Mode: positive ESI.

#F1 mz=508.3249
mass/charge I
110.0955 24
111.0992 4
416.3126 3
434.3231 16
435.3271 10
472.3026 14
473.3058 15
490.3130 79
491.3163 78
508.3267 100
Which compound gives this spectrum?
Mass differences fit H2O to 490.3130, 2 H2O to 472.3026, C2H2O3 to 434.3231. Small ions: 110.0955 C7H12N+. Formula: undetermined. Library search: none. Retention 5.4 min.

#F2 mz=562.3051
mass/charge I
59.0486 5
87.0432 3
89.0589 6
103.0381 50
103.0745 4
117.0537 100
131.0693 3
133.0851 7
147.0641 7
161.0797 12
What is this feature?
Tentatively COC(=O)COCCOCCOCCOCCOCCOCCOCCOCCOCCOCC(=O)O (C23H44O14, [M+NH4]+). Class: Carboxylic acids and derivatives. Estimated probability 0.63. Retention 4.6 min.
Assigned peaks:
161.0797 C7H13O4+
147.0641 C6H11O4+
133.0851 C6H13O3+
117.0537 C5H9O3+
103.0745 C5H11O2+
103.0381 C4H7O3+
89.0589 C4H9O2+
59.0486 C3H7O+
Candidates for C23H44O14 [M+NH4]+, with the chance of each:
COC(=O)COCCOCCOCCOCCOCCOCCOCCOCCOCCOCC(=O)O (0.63)
not listed (0.37)

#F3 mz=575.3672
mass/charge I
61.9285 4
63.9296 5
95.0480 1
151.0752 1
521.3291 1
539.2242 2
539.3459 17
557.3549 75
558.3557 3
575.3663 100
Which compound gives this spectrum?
Ion formula probably C32H51N2O7+. Estimated probability 0.63. Retention 5.8 min.
Assigned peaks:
575.3663 C32H51N2O7+ (precursor)
557.3549 C32H49N2O6+
539.3459 C32H47N2O5+

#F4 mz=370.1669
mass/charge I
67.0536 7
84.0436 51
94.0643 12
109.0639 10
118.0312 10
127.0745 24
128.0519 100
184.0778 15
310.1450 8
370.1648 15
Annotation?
C18H28NO5S+; most likely C18H27NO5S as [M+H]+. No structure assigned. Estimated probability 0.84. Retention 5.3 min.
Assigned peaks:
370.1648 C18H28NO5S+ (precursor)
310.1450 C16H24NO3S+
184.0778 C9H14NOS+
128.0519 C6H10NS+
127.0745 C7H11O2+
118.0312 C4H8NOS+
109.0639 C7H9O+
94.0643 C6H8N+
84.0436 C4H6NO+
67.0536 C5H7+

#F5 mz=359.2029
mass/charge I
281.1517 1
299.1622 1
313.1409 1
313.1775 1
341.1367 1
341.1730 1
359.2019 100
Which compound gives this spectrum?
Ion formula probably C14H27N6O5+. This scan alone may not settle the call. Retention 6.2 min.

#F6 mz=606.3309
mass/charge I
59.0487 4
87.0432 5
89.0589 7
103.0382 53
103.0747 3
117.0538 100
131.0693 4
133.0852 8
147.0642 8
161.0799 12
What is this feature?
[M+NH4]+ of C25H48O15, probably COC(=O)COCCOCCOCCOCCOCCOCCOCCOCCOCCOCCOCC(=O)O. Class: Carboxylic acids and derivatives. Estimated probability 0.71. Retention 4.7 min.
Assigned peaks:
161.0799 C7H13O4+ (*CCOCCOCC(=O)OC)
147.0642 C6H11O4+
133.0852 C6H13O3+
131.0693 C6H11O3+
117.0538 C5H9O3+ (*CCOCC(=O)OC)
103.0382 C4H7O3+
89.0589 C4H9O2+
87.0432 C4H7O2+
59.0487 C3H7O+
Candidates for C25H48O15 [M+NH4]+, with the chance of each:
COC(=O)COCCOCCOCCOCCOCCOCCOCCOCCOCCOCCOCC(=O)O (0.71)
not listed (0.29)

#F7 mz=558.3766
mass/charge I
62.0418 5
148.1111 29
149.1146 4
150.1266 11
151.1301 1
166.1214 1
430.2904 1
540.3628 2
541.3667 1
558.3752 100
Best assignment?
Small ions: 150.1266 C10H16N+, 148.1111 C10H14N+. Formula: undetermined. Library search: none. Retention 6.4 min.

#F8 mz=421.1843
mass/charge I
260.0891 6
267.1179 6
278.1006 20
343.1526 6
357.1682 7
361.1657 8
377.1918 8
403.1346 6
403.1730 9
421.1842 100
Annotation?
Ion formula probably C22H29O8+. Estimated probability 0.84. Retention 5.6 min.
Assigned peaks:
421.1842 C22H29O8+ (precursor)
403.1730 C22H27O7+
357.1682 C21H25O5+
343.1526 C20H23O5+

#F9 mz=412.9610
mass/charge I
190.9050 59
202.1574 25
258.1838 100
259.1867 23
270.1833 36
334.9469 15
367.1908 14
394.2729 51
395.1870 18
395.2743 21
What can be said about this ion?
Reads as inorganic or metal-containing ion. This scan alone may not settle the call. Estimated probability 0.78. Retention 5.7 min.

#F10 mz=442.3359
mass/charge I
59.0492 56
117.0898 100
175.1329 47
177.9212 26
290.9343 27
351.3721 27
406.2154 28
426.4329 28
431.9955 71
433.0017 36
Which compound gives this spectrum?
Tentatively PPG (7), CC(O)COC(C)COC(C)COC(C)COC(C)COC(C)COC(C)CO (C21H44O8, [M+NH4]+). Retention 6.5 min.

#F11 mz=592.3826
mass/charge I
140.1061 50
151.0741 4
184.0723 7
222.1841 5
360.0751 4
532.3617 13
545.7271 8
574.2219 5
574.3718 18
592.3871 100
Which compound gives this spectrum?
Mass differences fit H2O to 574.3718, C2H4O2 to 532.3617. Ranked ion formulas (unconfirmed): C33H54NO8+, score 0.87. Under C33H54NO8+: main product ions: 574.3718 C33H52NO7+, 532.3617 C31H50NO6+, 222.1841 C14H24NO+, 151.0741 C9H11O2+, 140.1061 C8H14NO+. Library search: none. Retention 6.0 min.

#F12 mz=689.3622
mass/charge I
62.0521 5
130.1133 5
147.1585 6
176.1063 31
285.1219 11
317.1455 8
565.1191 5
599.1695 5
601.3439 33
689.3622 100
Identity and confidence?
Formula: undetermined. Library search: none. Retention 5.5 min.

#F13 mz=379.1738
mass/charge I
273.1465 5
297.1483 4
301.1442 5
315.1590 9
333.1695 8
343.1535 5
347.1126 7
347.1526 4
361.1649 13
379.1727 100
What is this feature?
Ion formula C20H27O7+; adduct and structure open. This scan alone may not settle the call. Retention 5.6 min.

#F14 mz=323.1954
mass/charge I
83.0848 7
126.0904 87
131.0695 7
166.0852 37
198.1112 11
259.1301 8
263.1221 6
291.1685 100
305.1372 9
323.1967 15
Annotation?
Ion formula C17H27N2O4+; adduct and structure open. This scan alone may not settle the call. Estimated probability 0.94. Retention 5.1 min.
Assigned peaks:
323.1967 C17H27N2O4+ (precursor)
291.1685 C16H23N2O3+
198.1112 C10H16NO3+
166.0852 C9H12NO2+
131.0695 C6H11O3+
126.0904 C7H12NO+
83.0848 C6H11+

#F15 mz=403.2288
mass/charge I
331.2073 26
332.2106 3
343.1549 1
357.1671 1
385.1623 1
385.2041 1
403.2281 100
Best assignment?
Ion formula probably C18H36NaO8+. Estimated probability 0.52. Retention 5.8 min.
Assigned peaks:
403.2281 C18H36NaO8+ (precursor)
331.2073 C15H32NaO6+

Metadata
Source given for the study: environmental samples
Mass spectrometer: LTQ Orbitrap Elite
Study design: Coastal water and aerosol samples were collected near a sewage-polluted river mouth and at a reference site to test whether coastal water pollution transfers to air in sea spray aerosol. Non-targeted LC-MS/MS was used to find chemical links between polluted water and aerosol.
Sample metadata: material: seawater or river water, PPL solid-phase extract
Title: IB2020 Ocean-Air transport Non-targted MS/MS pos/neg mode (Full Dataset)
